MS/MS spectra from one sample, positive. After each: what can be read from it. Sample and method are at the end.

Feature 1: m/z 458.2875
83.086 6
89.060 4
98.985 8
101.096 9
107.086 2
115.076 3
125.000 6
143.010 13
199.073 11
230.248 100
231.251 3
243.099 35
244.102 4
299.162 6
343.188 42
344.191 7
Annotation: Small ions: 101.096 C6H13O+, 83.086 C6H11+. Ranked ion formulas (unconfirmed): C20H45NO8P+, score 0.14. Eluted at 283 s.

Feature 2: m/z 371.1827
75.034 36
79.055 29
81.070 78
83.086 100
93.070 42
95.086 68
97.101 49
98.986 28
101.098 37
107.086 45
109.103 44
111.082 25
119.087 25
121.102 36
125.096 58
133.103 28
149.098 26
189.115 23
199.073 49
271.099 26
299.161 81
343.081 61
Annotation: Ion formula probably C20H28NaO5+. Estimated probability 0.59. Eluted at 284 s.
Assigned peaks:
- 81.070 C6H9+
- 83.086 C6H11+
- 93.070 C7H9+
- 95.086 C7H11+
- 97.101 C7H13+
- 107.086 C8H11+
- 121.102 C9H13+
- 125.096 C8H13O+
- 199.073 C11H12NaO2+ (C9H16O3 lost)
- 299.161 C17H24NaO3+ (C3H4O2 lost)

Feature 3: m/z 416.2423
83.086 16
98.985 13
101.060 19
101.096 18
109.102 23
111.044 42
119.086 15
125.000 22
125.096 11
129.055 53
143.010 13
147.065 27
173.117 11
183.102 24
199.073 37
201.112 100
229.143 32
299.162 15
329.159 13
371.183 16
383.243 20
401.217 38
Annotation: Small ions: 173.117 C9H17O3+, 129.055 C6H9O3+, 125.096 C8H13O+, 119.086 C9H11+, 111.044 C6H7O2+, 109.102 C8H13+, 101.096 C6H13O+, 101.060 C5H9O2+, 83.086 C6H11+. Eluted at 284 s.

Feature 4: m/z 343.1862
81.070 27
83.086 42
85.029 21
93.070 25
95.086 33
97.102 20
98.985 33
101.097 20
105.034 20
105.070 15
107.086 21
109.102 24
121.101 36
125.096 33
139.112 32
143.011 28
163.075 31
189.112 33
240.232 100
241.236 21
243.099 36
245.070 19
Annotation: Ion formula probably C17H23N6O2+. This spectrum alone may not be enough to confirm it. Estimated probability 0.53. Eluted at 285 s.
Assigned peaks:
- 81.070 C6H9+
- 83.086 C6H11+
- 85.029 C4H5O2+
- 93.070 C7H9+
- 95.086 C7H11+
- 97.102 C7H13+
- 101.097 C6H13O+
- 105.034 C7H5O+
- 105.070 C8H9+
- 107.086 C8H11+
- 109.102 C8H13+
- 121.101 C9H13+
- 125.096 C8H13O+
- 139.112 C9H15O+
- 163.075 C10H11O2+ (C7H12N6 lost)
- 243.099 C11H11N6O+ (C6H12O lost)
Chance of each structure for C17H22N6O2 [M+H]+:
- 0.25 NC(N)=NCCCC1NC(=O)C(Cc2c[nH]c3ccccc23)NC1=O
- 0.75 other

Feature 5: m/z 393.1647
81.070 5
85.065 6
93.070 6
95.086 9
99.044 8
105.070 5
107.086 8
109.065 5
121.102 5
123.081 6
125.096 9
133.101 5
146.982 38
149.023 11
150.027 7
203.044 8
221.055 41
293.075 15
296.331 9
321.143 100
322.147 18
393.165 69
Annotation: Ion C15H31NaO8P+, likely [M+Na]+ of C15H31O8P; structure open. Class: Organic phosphoric acids and derivatives. Estimated probability 0.83. Eluted at 285 s.
Assigned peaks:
- 81.070 C6H9+
- 85.065 C5H9O+
- 93.070 C7H9+
- 95.086 C7H11+
- 99.044 C5H7O2+
- 105.070 C8H9+
- 107.086 C8H11+
- 109.065 C7H9O+
- 121.102 C9H13+
- 123.081 C8H11O+
- 125.096 C8H13O+
- 133.101 C10H13+
- 146.982 C2H5NaO4P+
- 149.023 C8H5O3+
- 203.044 C6H13NaO4P+ (C9H18O4 lost)
- 221.055 C6H15NaO5P+ (C9H16O3 lost)
- 293.075 C9H19NaO7P+ (C6H12O lost)
- 321.143 C12H27NaO6P+ (C3H4O2 lost)
- 393.165 C15H31NaO8P+ (precursor)
Chance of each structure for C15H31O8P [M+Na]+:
- 0.28 2-[bis(2-butoxyethoxy)phosphoryloxy]ethyl formate, CCCCOCCOP(=O)(OCCOC=O)OCCOCCCC
- 0.13 CCCCOCCOP(=O)(OCCOCCCC)OCCC(=O)O (in silico)
- 0.59 other

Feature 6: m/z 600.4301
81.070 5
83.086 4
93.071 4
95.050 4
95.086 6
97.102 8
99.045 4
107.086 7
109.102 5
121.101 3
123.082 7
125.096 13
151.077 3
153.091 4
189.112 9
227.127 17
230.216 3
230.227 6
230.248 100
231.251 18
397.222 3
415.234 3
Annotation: Small ions: 125.096 C8H13O+, 107.086 C8H11+, 97.102 C7H13+, 95.086 C7H11+. Eluted at 285 s.

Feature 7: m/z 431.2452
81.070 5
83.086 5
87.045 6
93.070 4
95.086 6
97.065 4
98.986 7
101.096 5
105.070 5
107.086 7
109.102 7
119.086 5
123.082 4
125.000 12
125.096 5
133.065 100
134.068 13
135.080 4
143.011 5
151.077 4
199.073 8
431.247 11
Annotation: Small ions: 125.096 C8H13O+, 119.086 C9H11+, 109.102 C8H13+, 107.086 C8H11+, 105.070 C8H9+, 95.086 C7H11+, 87.045 C4H7O2+. Eluted at 289 s.

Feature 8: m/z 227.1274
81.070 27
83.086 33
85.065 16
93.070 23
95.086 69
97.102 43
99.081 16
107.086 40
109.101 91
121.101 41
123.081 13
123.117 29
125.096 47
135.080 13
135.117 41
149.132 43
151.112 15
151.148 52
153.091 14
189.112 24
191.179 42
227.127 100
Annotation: Ion C12H19O4+, likely [M+H]+ of C12H18O4; structure open. Estimated probability 0.82. Eluted at 294 s.
Assigned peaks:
- 81.070 C6H9+ (C6H10O4 lost)
- 83.086 C6H11+ (C6H8O4 lost)
- 85.065 C5H9O+ (C7H10O3 lost)
- 93.070 C7H9+ (C5H10O4 lost)
- 95.086 C7H11+ (C5H8O4 lost)
- 97.102 C7H13+ (C5H6O4 lost)
- 99.081 C6H11O+ (C6H8O3 lost)
- 107.086 C8H11+ (C4H8O4 lost)
- 109.101 C8H13+ (C4H6O4 lost)
- 121.101 C9H13+ (C3H6O4 lost)
- 123.081 C8H11O+ (C4H8O3 lost)
- 123.117 C9H15+ (C3H4O4 lost)
- 125.096 C8H13O+ (C4H6O3 lost)
- 135.080 C9H11O+ (C3H8O3 lost)
- 135.117 C10H15+ (C2H4O4 lost)
- 149.132 C11H17+ (CH2O4 lost)
- 151.112 C10H15O+ (C2H4O3 lost)
- 153.091 C9H13O2+ (C3H6O2 lost)
- 189.112 C9H17O4+ (C3H2 lost)
- 227.127 C12H19O4+ (precursor)

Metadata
Listed for the study as a whole: Homo sapiens, environmental samples
Mass spectrometer: Orbitrap (Q-Exactive)
Study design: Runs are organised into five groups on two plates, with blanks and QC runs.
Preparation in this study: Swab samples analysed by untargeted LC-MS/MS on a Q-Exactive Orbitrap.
This injection: material: swab
MassIVE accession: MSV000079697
